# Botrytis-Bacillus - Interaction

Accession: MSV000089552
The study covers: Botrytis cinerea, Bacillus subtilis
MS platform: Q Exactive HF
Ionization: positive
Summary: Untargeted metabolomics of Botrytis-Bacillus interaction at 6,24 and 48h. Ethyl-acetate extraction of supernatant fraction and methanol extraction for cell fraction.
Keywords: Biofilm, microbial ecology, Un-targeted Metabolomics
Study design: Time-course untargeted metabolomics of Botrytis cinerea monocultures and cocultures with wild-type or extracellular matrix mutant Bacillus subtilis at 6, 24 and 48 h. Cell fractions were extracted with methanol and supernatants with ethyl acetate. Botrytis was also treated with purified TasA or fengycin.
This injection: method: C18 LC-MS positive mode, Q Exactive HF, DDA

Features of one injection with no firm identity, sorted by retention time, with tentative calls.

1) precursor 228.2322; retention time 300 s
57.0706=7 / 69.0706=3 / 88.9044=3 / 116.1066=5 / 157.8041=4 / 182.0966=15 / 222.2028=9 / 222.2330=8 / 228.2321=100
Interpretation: C14H30NO+; most likely C14H29NO as [M+H]+. No structure assigned.

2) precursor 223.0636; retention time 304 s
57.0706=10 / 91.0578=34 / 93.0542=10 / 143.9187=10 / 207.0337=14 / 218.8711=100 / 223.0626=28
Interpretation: Reads as metal adduct ion. This scan alone may not settle the call. Confidence 0.82.

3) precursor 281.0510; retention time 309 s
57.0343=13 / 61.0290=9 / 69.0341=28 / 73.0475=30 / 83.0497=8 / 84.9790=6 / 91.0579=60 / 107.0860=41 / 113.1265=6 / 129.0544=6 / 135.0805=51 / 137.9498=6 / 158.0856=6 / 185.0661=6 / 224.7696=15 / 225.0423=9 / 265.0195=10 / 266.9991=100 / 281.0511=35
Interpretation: Reads as siloxane background ion. Confidence 0.95.

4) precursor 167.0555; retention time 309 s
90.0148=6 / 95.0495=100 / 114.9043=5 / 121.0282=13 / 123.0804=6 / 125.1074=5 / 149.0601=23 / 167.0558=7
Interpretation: Best ion formula, uncertain: C5H11O6+. May be an in-source fragment. Some main peaks are unassigned, so the spectrum may be mixed.

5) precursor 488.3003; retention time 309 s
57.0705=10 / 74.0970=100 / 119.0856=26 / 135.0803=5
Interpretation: Ranked ion formulas (unconfirmed): C28H42NO6+ (85% of fragment height). Under C28H42NO6+: fragments: 135.0803 C9H11O+, 119.0856 C9H11+, 74.0970 C4H12N+, 57.0705 C4H9+. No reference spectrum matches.

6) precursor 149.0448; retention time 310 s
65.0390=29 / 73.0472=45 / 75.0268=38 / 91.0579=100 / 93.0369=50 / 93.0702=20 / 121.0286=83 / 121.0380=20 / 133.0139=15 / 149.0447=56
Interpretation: Formula: undetermined. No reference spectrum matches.

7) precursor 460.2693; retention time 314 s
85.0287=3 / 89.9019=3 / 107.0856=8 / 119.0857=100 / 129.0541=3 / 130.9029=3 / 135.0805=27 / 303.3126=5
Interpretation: Composition C26H38NO6+; not identified further. This scan alone may not settle the call. Confidence 0.97.
Peak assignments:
107.0856 C8H11+
119.0857 C9H11+
135.0805 C9H11O+

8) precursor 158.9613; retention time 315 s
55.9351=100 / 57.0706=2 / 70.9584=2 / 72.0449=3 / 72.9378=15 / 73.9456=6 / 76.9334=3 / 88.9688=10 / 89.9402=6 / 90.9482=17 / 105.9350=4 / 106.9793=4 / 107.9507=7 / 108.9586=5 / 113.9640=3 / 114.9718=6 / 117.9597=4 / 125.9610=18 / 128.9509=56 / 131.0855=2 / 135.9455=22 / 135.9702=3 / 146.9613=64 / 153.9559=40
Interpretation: Reads as inorganic or metal-containing ion. Confidence 0.80.
